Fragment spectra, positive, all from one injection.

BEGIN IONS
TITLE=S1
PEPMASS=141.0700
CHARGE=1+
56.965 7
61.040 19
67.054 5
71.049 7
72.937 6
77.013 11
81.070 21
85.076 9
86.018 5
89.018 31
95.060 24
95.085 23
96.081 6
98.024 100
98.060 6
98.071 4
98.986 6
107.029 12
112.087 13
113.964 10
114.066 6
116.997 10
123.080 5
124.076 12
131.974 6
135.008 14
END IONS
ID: Ion formula probably C11H9+. Another ion of the same compound would help confirm this. Some main peaks are unassigned, so the spectrum may be mixed. tR 1.8 min.

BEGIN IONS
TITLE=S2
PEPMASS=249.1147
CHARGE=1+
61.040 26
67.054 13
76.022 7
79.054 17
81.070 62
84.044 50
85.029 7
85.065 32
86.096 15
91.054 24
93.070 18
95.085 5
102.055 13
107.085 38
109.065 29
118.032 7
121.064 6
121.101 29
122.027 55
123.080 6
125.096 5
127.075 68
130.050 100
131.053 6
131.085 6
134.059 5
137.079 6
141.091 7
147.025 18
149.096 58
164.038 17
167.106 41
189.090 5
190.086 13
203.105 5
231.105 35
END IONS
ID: Losses from the precursor: H2O to 231.105. Low-mass fragments fit 131.085 C10H11+, 127.075 C7H11O2+, 125.096 C8H13O+, 121.101 C9H13+, 107.085 C8H11+, 93.070 C7H9+, 91.054 C7H7+, 85.065 C5H9O+, 85.029 C4H5O2+, 81.070 C6H9+, 79.054 C6H7+, 67.054 C5H7+. Commonly read as 91.054 (benzyl or tropylium), though other structures fit. tR 1.8 min.

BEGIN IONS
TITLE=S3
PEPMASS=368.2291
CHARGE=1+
72.081 10 C4H10N+
110.071 100 C5H8N3+
138.066 6 C6H8N3O+
156.077 8 C6H10N3O2+
164.118 14 C9H14N3+
166.061 56 C7H8N3O2+
175.148 7 C13H19+ loss of C4H11N5O4
209.140 18 C10H17N4O+ loss of C7H13NO3
220.108 35 C11H14N3O2+ loss of C6H16N2O2
223.155 8 C11H19N4O+ loss of C6H11NO3
237.134 77 C11H17N4O2+ loss of C6H13NO2
238.138 5
251.150 13 C12H19N4O2+ loss of C5H11NO2
255.145 5 C11H19N4O3+ loss of C6H11NO
269.161 41 C12H21N4O3+ loss of C5H9NO
368.229 18 C17H30N5O4+ (precursor)
END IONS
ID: Tentatively CC(C)CC(NC(=O)C(Cc1cnc[nH]1)NC(=O)C(N)C(C)C)C(=O)O or a related isomer (C17H29N5O4, [M+H]+). Class: Polypeptides. Estimated probability 0.52. tR 1.8 min.
Ranked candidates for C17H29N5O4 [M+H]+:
- CCC(C)C(NC(=O)C(Cc1cnc[nH]1)NC(=O)C(N)C(C)C)C(=O)O 12%
- CC(C)CC(NC(=O)C(Cc1cnc[nH]1)NC(=O)C(N)C(C)C)C(=O)O 12%
- not listed 76%

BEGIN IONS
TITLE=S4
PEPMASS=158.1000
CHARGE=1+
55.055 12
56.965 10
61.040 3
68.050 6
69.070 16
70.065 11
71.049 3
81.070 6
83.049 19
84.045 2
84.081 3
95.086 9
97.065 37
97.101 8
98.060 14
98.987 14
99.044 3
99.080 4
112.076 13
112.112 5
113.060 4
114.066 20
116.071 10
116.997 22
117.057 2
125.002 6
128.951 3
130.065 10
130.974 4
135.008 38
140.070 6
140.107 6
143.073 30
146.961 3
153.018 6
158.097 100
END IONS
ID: Low-mass fragments fit 112.112 C7H14N+, 97.101 C7H13+, 95.086 C7H11+, 84.081 C5H10N+, 81.070 C6H9+, 70.065 C4H8N+, 69.070 C5H9+, 68.050 C4H6N+, 55.055 C4H7+. Commonly read as 70.065 (proline immonium), though other structures fit. tR 1.8 min.

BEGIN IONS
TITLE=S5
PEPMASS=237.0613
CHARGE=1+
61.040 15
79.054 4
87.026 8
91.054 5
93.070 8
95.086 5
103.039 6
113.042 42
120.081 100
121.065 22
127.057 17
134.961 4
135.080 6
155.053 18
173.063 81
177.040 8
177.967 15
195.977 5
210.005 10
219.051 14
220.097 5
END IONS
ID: Losses from the precursor: H2O to 219.051. Low-mass fragments fit 103.039 C4H7O3+. tR 1.8 min.

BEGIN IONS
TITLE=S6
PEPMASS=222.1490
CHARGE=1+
55.055 4 C4H7+ loss of C9H13NO2
61.040 4
80.050 29 C5H6N+ loss of C8H14O2
83.086 3 C6H11+ loss of C7H9NO2
84.960 3
89.964 2
97.101 3 C7H13+ loss of C6H7NO2
107.085 1 C8H11+ loss of C5H9NO2
130.065 1
131.985 2
132.969 4
144.992 2
147.055 5
149.996 3
150.980 1
158.060 2
160.964 1
163.003 11
163.123 1
175.087 3
176.070 3
178.974 1
181.013 1
193.002 1
222.149 100 C13H20NO2+ (precursor)
END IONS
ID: Likely 8-pyridin-1-ium-1-yloctanoic acid, O=C(O)CCCCCCC[n+]1ccccc1 (C13H20NO2, [M]+). Estimated probability 0.72. tR 1.8 min.
Ranked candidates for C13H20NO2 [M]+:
- 8-pyridin-1-ium-1-yloctanoic acid, O=C(O)CCCCCCC[n+]1ccccc1 72%
- not listed 28%

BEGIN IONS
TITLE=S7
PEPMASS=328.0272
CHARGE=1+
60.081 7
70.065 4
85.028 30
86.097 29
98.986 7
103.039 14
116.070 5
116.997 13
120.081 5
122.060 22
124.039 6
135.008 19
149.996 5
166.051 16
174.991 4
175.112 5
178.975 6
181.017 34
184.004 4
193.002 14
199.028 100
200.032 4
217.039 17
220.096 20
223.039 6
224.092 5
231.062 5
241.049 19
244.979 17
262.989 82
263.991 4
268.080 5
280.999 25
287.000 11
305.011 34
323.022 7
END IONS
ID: Likely metal adduct ion. Estimated probability 0.59. tR 1.8 min.

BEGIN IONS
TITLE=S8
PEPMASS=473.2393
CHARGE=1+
84.044 4 C4H6NO+
114.091 7 C6H12NO+
129.066 13 C5H9N2O2+
130.050 52 C5H8NO3+
130.065 11 C9H8N+
147.076 11 C5H11N2O3+
158.096 79 C11H12N+
168.081 9 C12H10N+
188.071 34 C11H10NO2+
214.086 43 C13H12NO2+
226.107 9 C11H16NO4+
231.113 100 C13H15N2O2+
243.134 19 C11H19N2O4+
END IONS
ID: Ion formula probably C24H33N4O6+. Estimated probability 0.69. tR 1.8 min.

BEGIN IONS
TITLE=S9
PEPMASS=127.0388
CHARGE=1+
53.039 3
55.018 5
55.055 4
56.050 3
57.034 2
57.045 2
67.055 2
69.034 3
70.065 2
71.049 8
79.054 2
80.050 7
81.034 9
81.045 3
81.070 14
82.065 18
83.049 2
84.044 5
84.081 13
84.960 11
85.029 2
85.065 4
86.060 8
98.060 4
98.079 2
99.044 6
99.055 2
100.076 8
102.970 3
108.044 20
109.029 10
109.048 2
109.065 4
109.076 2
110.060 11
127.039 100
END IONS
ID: Losses from the precursor: H2O to 109.029, CO to 99.044, CH2O2 to 81.034, C2H2O3 to 53.039. Low-mass fragments fit 109.029 C6H5O2+, 99.044 C5H7O2+, 85.029 C4H5O2+, 83.049 C5H7O+, 81.045 C4H5N2+, 81.034 C5H5O+, 79.054 C6H7+, 71.049 C4H7O+, 69.034 C4H5O+, 67.055 C5H7+, 57.045 C2H5N2+, 57.034 C3H5O+, 55.055 C4H7+, 55.018 C3H3O+, 53.039 C4H5+. tR 1.8 min.

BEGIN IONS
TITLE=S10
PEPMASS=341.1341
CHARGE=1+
71.049 4 C4H7O+
75.044 6 C3H7O2+
83.086 6 C6H11+
85.028 14 C4H5O2+
111.080 5 C7H11O+
120.044 100 C7H6NO+
129.091 11 C7H13O2+
179.070 5 C10H11O3+ loss of C5H10N2O4
186.055 9 C11H8NO2+ loss of C4H13NO5
195.076 33 C9H11N2O3+ loss of C6H10O4
216.113 6
255.101 9
END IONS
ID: Ion formula probably C15H21N2O7+. Estimated probability 0.61. tR 1.8 min.
Ranked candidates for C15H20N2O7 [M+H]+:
- CC1OC(Nc2ccccc2C(=O)NCC(=O)O)C(O)C(O)C1O (in silico) 15%
- not listed 85%

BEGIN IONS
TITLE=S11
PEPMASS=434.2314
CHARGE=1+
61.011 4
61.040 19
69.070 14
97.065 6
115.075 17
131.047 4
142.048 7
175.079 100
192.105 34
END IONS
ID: Low-mass fragments fit 115.075 C6H11O2+, 97.065 C6H9O+, 69.070 C5H9+. Formula candidates: C19H36N3O6S+, score 0.18. tR 1.9 min.

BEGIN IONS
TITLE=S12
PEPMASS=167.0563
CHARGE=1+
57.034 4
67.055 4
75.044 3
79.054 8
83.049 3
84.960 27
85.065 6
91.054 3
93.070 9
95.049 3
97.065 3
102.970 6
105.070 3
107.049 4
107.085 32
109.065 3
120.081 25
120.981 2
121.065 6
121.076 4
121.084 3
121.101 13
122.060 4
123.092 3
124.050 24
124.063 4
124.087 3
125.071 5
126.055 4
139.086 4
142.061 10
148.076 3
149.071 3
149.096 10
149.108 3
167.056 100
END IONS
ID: C6H7N4O2+; most likely C6H6N4O2 as [M+H]+. No structure assigned. tR 1.9 min.

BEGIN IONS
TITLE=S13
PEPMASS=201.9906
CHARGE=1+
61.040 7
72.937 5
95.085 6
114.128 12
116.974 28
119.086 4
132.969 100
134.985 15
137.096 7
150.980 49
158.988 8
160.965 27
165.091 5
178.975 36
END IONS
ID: Likely inorganic or metal-containing ion. Estimated probability 0.80. tR 1.9 min.

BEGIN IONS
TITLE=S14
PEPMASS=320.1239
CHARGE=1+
61.040 10
70.029 20 C3H4NO+
79.054 6 C6H7+
85.028 7 C4H5O2+
86.096 21 C5H12N+
93.070 7 C7H9+
112.076 8 C6H10NO+
113.035 5 C4H5N2O2+
120.081 100 C8H10N+
121.065 8 C8H9O+ loss of C7H9N3O4
122.027 7
130.065 7 C9H8N+ loss of C6H10N2O5
132.081 10 C9H10N+ loss of C6H8N2O5
135.080 6 C9H11O+ loss of C6H7N3O4
143.045 14 C5H7N2O3+ loss of C10H11NO2
146.060 17 C9H8NO+ loss of C6H10N2O4
155.045 20 C6H7N2O3+ loss of C9H11NO2
156.077 6 C6H10N3O2+ loss of C9H8O3
158.084 6
159.092 23 C10H11N2+ loss of C5H7NO5
165.055 8 C9H9O3+ loss of C6H9N3O2
166.086 18 C9H12NO2+ loss of C6H6N2O3
185.096 8 C13H13O+ loss of C2H5N3O4
188.071 82 C11H10NO2+ loss of C4H8N2O3
189.091 10 C12H13O2+ loss of C3H5N3O3
203.107 13 C13H15O2+ loss of C2H3N3O3
205.097 26 C11H13N2O2+ loss of C4H5NO3
207.101 20 C12H15O3+ loss of C3H3N3O2
221.117 11 C13H17O3+ loss of C2HN3O2
231.101 16 C14H15O3+ loss of CH3N3O2
238.088 7
249.111 12 C14H17O4+ loss of CHN3O
267.122 22 C12H17N3O4+•
274.118 28 C14H16N3O3+ loss of CH2O2
276.207 7
320.125 15 C15H18N3O5+ (precursor)
END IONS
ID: Tentatively aspartyltryptophan, NC(CC(=O)O)C(=O)NC(Cc1c[nH]c2ccccc12)C(=O)O or a related isomer (C15H17N3O5, [M+H]+). Class: Carboxylic acids and derivatives. Estimated probability 0.51. tR 1.9 min.
Ranked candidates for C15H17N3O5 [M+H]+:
- aspartyltryptophan, NC(CC(=O)O)C(=O)NC(Cc1c[nH]c2ccccc12)C(=O)O 20%
- not listed 80%

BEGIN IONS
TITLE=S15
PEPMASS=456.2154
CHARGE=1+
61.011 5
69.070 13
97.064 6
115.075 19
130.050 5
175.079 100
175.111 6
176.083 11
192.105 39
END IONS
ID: Low-mass fragments fit 130.050 C5H8NO3+, 115.075 C6H11O2+, 69.070 C5H9+. Formula candidates: C21H34N3O6S+, score 0.23. tR 1.9 min.

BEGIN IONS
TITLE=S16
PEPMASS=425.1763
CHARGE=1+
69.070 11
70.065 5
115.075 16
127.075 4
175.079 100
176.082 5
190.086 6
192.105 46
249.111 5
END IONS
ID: Ion formula probably C19H30NaO9+. Another ion of the same compound would help confirm this. Some main peaks are unassigned, so the spectrum may be mixed. tR 1.9 min.

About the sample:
Species: Homo sapiens
MS platform: Q Exactive
Preparation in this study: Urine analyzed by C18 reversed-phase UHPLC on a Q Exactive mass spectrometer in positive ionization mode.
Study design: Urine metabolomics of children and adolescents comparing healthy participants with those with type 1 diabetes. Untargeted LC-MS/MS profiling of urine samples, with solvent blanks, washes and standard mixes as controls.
Method: C18 RP-UHPLC positive mode, Q Exactive
Material: urine
Clinical group: healthy
Project: SEED Grants - - Urine
MassIVE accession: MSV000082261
